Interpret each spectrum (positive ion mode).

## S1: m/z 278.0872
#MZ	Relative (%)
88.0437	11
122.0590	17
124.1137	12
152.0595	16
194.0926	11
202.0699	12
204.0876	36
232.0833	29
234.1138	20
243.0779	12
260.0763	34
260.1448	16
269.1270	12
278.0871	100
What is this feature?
Mass differences fit H2O to 260.0763, C2H2O3 to 204.0876. Formula: undetermined. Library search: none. tR 1.4 min.

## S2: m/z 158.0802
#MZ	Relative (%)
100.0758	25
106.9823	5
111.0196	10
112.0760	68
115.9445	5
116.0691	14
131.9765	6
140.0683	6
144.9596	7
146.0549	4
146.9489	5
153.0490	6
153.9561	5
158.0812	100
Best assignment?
Mass differences fit C2H2O to 116.0691. Fragments with one fitting formula: 112.0760 C6H10NO+, 100.0758 C5H10NO+. Formula: undetermined. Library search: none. tR 1.4 min.

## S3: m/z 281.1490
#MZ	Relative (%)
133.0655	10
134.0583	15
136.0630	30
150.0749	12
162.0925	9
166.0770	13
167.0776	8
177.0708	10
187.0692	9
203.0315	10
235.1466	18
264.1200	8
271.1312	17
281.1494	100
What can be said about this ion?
C14H21N2O4+; most likely C14H20N2O4 as [M+H]+. No structure assigned. tR 1.4 min.

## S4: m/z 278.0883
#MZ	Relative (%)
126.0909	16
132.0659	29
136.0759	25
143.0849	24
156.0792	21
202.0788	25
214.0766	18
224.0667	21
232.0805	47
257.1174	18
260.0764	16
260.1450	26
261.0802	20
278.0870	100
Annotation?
Mass differences fit H2O to 260.0764. Fragments with one fitting formula: 143.0849 C11H11+, 136.0759 C8H10NO+, 126.0909 C7H12NO+. Often a marker: 136.0759 (tyrosine immonium); isomers are possible. Formula: undetermined. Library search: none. tR 1.4 min.

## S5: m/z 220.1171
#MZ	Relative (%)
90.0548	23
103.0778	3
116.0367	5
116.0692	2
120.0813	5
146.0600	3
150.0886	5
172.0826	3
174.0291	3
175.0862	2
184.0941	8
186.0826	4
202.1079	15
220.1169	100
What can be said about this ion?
[M+H]+ of C9H17NO5; best candidate, uncertain: pantothenic acid, CC(C)(CO)C(O)C(=O)NCCC(=O)O. tR 1.4 min.

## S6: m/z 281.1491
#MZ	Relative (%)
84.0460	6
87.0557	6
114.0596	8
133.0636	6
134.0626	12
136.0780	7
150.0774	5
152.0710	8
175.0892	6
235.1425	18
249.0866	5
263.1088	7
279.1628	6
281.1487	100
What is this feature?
Ion formula probably C14H21N2O4+. tR 1.4 min.

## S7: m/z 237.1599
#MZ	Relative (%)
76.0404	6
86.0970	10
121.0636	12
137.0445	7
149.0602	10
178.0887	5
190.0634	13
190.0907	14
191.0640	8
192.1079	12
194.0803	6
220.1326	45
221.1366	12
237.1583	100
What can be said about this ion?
Ion formula probably C13H21N2O2+. tR 1.4 min.

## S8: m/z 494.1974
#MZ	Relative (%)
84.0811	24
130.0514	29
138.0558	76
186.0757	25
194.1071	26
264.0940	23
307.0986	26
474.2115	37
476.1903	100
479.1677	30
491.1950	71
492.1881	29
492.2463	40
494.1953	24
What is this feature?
Ion formula probably C19H32N3O12+. A better scan would help confirm this. tR 1.4 min.

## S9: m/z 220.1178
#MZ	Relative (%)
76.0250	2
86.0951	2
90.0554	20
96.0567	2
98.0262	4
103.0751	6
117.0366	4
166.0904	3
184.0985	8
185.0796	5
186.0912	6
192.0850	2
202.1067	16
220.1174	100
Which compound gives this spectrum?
[M+H]+ of C9H17NO5; best candidate, uncertain: pantothenic acid, CC(C)(CO)C(O)C(=O)NCCC(=O)O. (p = 0.58). tR 1.4 min.
Peak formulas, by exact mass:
- m/z 90.0554 C3H8NO2+
- m/z 103.0751 C5H11O2+
- m/z 185.0796 C9H13O4+
- m/z 202.1067 C9H16NO4+
- m/z 220.1174 C9H18NO5+ (precursor)
Chance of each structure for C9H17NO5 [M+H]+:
- pantothenic acid, CC(C)(CO)C(O)C(=O)NCCC(=O)O, p=58%
- Hyacinthacine c4, CC1C(O)C(O)C2C(O)C(O)C(CO)N12, p=15%
- 3-[(2,4-dihydroxy-4-methylpentanoyl)amino]propanoic acid, CC(C)(O)CC(O)C(=O)NCCC(=O)O, p=4%
- none of these, p=23%

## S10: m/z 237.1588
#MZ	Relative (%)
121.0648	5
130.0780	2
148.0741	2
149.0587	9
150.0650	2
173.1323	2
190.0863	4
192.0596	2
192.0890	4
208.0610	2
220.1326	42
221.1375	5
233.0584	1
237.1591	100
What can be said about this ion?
C13H21N2O2+; most likely C13H20N2O2 as [M+H]+. No structure assigned. A better scan would help confirm this. (p = 0.80). tR 1.5 min.
Peak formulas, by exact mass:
- m/z 121.0648 C8H9O+
- m/z 149.0587 C9H9O2+
- m/z 220.1326 C13H18NO2+
- m/z 237.1591 C13H21N2O2+ (precursor)
Chance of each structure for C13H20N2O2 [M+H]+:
- N-(4-aminobutyl)-3-(2-hydroxyphenyl)propanamide, NCCCCNC(=O)CCc1ccccc1O, p=28%
- N-(4-aminobutyl)-3-(4-hydroxyphenyl)propanimidic acid, NCCCCNC(=O)CCc1ccc(O)cc1, p=8%
- none of these, p=64%

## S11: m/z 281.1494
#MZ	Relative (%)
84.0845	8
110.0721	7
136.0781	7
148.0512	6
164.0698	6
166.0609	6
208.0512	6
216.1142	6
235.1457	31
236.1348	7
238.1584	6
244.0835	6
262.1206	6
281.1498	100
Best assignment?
Ion formula probably C14H21N2O4+. A better scan would help confirm this. tR 1.5 min.

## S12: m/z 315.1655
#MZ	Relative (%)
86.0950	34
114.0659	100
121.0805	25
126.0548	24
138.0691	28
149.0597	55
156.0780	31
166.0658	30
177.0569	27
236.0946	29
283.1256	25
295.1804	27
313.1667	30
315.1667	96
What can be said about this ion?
Fragments with one fitting formula: 126.0548 C6H8NO2+, 114.0659 C4H8N3O+. Formula: undetermined. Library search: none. tR 1.5 min.

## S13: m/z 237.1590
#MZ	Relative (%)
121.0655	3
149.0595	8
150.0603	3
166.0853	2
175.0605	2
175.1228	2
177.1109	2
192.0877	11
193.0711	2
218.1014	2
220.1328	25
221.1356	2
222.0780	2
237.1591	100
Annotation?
Ion formula probably C13H21N2O2+. (p = 0.87). tR 1.5 min.
Peak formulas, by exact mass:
- m/z 149.0595 C9H9O2+
- m/z 166.0853 C9H12NO2+
- m/z 175.1228 C11H15N2+
- m/z 220.1328 C13H18NO2+
- m/z 237.1591 C13H21N2O2+ (precursor)
Chance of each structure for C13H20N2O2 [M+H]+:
- methyl 4-[(4-aminobutylamino)methyl]benzoate, COC(=O)c1ccc(CNCCCCN)cc1, p=19%
- none of these, p=81%

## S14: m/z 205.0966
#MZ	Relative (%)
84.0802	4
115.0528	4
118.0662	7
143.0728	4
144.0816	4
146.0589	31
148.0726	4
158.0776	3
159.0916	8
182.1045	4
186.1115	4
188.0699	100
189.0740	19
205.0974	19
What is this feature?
C11H13N2O2+; most likely C11H12N2O2 as [M+H]+. No structure assigned. A better scan would help confirm this. (p = 0.84). tR 1.5 min.
Peak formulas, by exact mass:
- m/z 146.0589 C9H8NO+
- m/z 159.0916 C10H11N2+
- m/z 188.0699 C11H10NO2+
- m/z 205.0974 C11H13N2O2+ (precursor)
Chance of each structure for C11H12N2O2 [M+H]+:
- Tryptophan, NC(Cc1c[nH]c2ccccc12)C(=O)O, p=23%
- none of these, p=77%

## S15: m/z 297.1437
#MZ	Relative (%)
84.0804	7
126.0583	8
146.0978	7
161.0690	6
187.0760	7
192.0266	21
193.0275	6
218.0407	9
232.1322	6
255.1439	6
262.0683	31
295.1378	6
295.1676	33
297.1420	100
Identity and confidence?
Ion formula probably C14H21N2O5+. The call may need more than this one scan. tR 1.5 min.

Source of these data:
Organism: Mus musculus
MS platform: Bruker impact HD (Q-TOF)
Material: feces
Time: embryonic day 17.5
Study: Maternal and fetal metabolites during MIA (mouse) Streptomycin/control E17.5
MassIVE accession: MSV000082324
